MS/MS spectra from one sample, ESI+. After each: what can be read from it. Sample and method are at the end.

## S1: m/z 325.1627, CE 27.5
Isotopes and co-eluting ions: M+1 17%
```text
- peak 71.0500 I=297 (C4H7O+)
- peak 80.9486 I=293
- peak 82.9456 I=129
- peak 83.0862 I=46 (C6H11+)
- peak 89.0605 I=132 (C4H9O2+)
- peak 97.0061 I=81
- peak 97.0088 I=64
- peak 111.1176 I=54 (C8H15+)
- peak 127.0371 I=41 (C4H8NaO3+)
- peak 149.0238 I=40 (C8H5O3+)
- peak 179.0859 I=142
- peak 207.1170 I=75
- peak 209.1178 I=107 (C12H17O3+)
- peak 215.1283 I=999 (C11H19O4+)
- peak 237.1105 I=450 (C11H18NaO4+ loss of C4H8O2)
- peak 325.1626 I=447 (precursor)
```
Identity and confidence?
Likely Tributyrin (C4:0), CCCC(=O)OCC(COC(=O)CCC)OC(=O)CCC (C15H26O6, [M+Na]+). Class: Glycerolipids. (p = 0.83). Retention time: 85 s.
Chance of each structure for C15H26O6 [M+Na]+: 0.83 Tributyrin (C4:0), CCCC(=O)OCC(COC(=O)CCC)OC(=O)CCC | 0.04 1,1-di(butanoyloxy)propyl butanoate, CCCC(=O)OC(CC)(OC(=O)CCC)OC(=O)CCC | 0.03 2,3-bis(2-methylpropanoyloxy)propyl 2-methylpropanoate, CC(C)C(=O)OCC(COC(=O)C(C)C)OC(=O)C(C)C | 0.10 none of these

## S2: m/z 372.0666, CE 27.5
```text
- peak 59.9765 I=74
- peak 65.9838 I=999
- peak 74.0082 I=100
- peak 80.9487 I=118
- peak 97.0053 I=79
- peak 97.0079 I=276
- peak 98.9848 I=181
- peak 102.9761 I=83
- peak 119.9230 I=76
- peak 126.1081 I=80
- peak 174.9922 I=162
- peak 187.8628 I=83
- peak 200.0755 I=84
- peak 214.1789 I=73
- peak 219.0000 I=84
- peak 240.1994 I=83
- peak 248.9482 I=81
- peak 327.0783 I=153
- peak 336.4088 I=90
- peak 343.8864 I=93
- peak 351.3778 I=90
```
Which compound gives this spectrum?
Reads as inorganic or metal-containing ion. A better scan would help confirm this. (p = 0.78) The spectrum may be mixed. Retention time: 86 s.

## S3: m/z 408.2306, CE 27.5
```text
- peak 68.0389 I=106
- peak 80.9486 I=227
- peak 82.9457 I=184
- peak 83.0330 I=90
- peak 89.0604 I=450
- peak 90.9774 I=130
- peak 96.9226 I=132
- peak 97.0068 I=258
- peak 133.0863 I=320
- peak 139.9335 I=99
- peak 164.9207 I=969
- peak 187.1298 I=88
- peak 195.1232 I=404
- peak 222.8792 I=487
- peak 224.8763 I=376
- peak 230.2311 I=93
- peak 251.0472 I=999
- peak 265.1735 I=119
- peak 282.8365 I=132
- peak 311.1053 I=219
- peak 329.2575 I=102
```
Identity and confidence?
Small ions: 133.0863 C6H13O3+, 89.0604 C4H9O2+. Commonly read as 133.0863 (polyethylene glycol unit), 89.0604 (polyethylene glycol unit), though other structures fit. The spectrum may be mixed. Retention time: 80 s.

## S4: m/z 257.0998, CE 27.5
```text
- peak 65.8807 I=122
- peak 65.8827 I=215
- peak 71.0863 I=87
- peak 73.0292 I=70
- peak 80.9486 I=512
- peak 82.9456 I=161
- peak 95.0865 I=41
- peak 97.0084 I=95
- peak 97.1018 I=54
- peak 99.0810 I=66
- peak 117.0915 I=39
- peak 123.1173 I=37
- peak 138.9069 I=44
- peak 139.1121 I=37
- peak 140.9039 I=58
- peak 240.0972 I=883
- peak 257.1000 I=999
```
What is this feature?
Best ion formula, uncertain: C10H18NaO6+. This spectrum alone may not be enough to confirm it. The spectrum may be mixed. Retention time: 80 s.

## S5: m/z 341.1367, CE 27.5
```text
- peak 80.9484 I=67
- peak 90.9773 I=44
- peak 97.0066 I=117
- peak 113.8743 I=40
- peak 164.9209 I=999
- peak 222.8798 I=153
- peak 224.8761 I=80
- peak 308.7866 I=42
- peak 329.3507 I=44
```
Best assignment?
Composition C15H26KO6+; not identified further. Another ion of the same compound would help confirm this. Some main peaks are unassigned, so the spectrum may be mixed. The spectrum may be mixed. Retention time: 86 s.

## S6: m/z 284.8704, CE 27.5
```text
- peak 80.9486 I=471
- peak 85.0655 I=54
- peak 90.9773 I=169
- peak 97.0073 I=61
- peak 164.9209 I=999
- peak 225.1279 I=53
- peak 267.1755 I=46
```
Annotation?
Reads as inorganic or metal-containing ion. (p = 0.65) The spectrum may be mixed. Retention time: 89 s.

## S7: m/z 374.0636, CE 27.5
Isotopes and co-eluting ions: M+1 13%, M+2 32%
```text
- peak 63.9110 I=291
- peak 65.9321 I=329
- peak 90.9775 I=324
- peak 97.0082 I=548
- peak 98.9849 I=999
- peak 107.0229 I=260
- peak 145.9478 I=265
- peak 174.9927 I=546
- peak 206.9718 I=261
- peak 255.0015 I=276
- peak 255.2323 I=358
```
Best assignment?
Reads as inorganic or metal-containing ion. A better scan would help confirm this. (p = 0.78). Retention time: 86 s.

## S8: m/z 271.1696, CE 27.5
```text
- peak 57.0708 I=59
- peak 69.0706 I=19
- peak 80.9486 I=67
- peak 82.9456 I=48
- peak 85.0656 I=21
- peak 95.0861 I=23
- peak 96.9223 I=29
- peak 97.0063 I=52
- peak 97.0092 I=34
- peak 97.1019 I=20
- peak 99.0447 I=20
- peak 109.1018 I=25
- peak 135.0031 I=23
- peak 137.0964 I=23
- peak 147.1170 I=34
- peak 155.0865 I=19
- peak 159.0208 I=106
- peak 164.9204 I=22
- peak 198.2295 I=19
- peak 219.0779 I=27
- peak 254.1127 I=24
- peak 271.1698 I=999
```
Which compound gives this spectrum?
Best ion formula, uncertain: C18H23O2+. A better scan would help confirm this. The spectrum may be mixed. Retention time: 80 s.

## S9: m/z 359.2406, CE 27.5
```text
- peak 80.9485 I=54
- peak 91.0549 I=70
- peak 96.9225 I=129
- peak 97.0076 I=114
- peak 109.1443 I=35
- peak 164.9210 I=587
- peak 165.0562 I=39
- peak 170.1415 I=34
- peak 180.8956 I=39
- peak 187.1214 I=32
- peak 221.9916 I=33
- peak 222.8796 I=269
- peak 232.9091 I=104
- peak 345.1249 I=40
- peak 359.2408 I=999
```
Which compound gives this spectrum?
Composition C17H36NaO6+; not identified further. Another ion of the same compound would help confirm this. Some main peaks are unassigned, so the spectrum may be mixed. The spectrum may be mixed. Retention time: 83 s.

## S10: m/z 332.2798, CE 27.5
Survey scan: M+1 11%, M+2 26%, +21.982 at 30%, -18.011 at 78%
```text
- peak 57.0707 I=176 (C4H9+)
- peak 59.0500 I=111 (C3H7O+)
- peak 80.9486 I=711
- peak 83.0863 I=262 (C6H11+)
- peak 85.0656 I=93 (C5H9O+)
- peak 95.0861 I=443 (C7H11+)
- peak 96.9222 I=109
- peak 97.0071 I=291
- peak 98.9848 I=145
- peak 107.0712 I=129 (C4H11O3+)
- peak 107.0860 I=184 (C8H11+)
- peak 109.1017 I=214 (C8H13+)
- peak 121.1016 I=286 (C9H13+)
- peak 135.1172 I=999 (C10H15+)
- peak 139.1682 I=86
- peak 149.0603 I=149
- peak 149.1330 I=178 (C11H17+)
- peak 153.1276 I=296 (C10H17O+)
- peak 164.9211 I=93
- peak 175.0157 I=95
- peak 177.1779 I=99
- peak 191.1797 I=277
```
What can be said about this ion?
C18H38NO4+; most likely C18H34O4 as [M+NH4]+. No structure assigned. (p = 0.75). Retention time: 83 s.

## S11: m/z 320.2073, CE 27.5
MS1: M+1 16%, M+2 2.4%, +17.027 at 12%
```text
- peak 71.0500 I=370 (C4H7O+)
- peak 89.0604 I=142 (C4H9O2+)
- peak 111.1174 I=71 (C8H15+)
- peak 215.1283 I=999 (C11H19O4+)
```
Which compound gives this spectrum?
Likely Tributyrin (C4:0), CCCC(=O)OCC(COC(=O)CCC)OC(=O)CCC (C15H26O6, [M+NH4]+). (p = 0.80). Retention time: 85 s.
Chance of each structure for C15H26O6 [M+NH4]+: 0.80 Tributyrin (C4:0), CCCC(=O)OCC(COC(=O)CCC)OC(=O)CCC | 0.04 2,3-bis(2-methylpropanoyloxy)propyl 2-methylpropanoate, CC(C)C(=O)OCC(COC(=O)C(C)C)OC(=O)C(C)C | 0.16 none of these

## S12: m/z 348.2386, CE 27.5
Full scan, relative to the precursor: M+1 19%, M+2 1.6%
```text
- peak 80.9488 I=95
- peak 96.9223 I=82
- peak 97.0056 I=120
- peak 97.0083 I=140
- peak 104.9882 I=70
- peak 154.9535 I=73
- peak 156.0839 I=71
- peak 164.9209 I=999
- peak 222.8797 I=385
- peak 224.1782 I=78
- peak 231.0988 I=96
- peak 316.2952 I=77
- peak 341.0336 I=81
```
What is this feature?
Best ion formula, uncertain: C17H34NO6+. This spectrum alone may not be enough to confirm it. Some main peaks are unassigned, so the spectrum may be mixed. Retention time: 85 s.

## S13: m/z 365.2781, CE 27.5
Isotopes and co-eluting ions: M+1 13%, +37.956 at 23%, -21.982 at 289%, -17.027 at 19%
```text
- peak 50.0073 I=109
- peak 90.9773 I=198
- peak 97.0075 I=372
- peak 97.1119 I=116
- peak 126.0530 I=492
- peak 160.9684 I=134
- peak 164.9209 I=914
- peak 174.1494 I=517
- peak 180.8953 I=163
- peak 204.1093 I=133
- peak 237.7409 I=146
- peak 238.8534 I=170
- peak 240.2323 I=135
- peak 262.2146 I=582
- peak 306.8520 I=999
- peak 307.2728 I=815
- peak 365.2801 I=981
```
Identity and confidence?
Best ion formula, uncertain: C19H38N2NaO3+. Retention time: 80 s.

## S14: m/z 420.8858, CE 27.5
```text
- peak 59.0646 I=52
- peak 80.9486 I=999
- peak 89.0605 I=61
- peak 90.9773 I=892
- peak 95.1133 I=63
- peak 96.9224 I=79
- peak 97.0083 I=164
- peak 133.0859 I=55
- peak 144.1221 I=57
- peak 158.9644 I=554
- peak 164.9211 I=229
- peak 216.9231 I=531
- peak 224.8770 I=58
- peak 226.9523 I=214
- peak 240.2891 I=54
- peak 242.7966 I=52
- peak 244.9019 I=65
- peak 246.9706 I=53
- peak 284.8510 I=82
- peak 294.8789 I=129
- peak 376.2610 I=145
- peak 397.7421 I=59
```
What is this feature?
Reads as inorganic or metal-containing ion. (p = 0.80). Retention time: 88 s.

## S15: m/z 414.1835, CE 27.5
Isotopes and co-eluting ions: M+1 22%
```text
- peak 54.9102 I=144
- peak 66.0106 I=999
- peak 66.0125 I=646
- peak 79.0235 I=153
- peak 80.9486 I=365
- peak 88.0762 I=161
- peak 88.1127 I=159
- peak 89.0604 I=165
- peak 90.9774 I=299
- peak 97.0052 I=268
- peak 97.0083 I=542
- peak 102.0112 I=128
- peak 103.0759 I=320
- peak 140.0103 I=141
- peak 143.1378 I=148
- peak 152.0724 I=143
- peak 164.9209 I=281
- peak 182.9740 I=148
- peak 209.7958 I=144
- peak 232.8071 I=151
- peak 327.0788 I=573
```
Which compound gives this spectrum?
Small ions: 103.0759 C5H11O2+, 89.0604 C4H9O2+, 88.1127 C5H14N+, 88.0762 C4H10NO+. Commonly read as 89.0604 (polyethylene glycol unit), though other structures fit. Retention time: 80 s.

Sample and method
Sample origin: Homo sapiens
Acquired on: Thermo Q Exactive Orbitrap
Preparation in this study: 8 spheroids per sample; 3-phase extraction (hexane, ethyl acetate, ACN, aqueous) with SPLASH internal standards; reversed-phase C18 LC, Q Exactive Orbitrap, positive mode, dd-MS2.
Treatment: adipogenic differentiation cocktail
Material: Adipocyte spheroids
Time: day 19
Method: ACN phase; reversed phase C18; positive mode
Strain: TERT-hWA
Extract: ACN phase
Dataset: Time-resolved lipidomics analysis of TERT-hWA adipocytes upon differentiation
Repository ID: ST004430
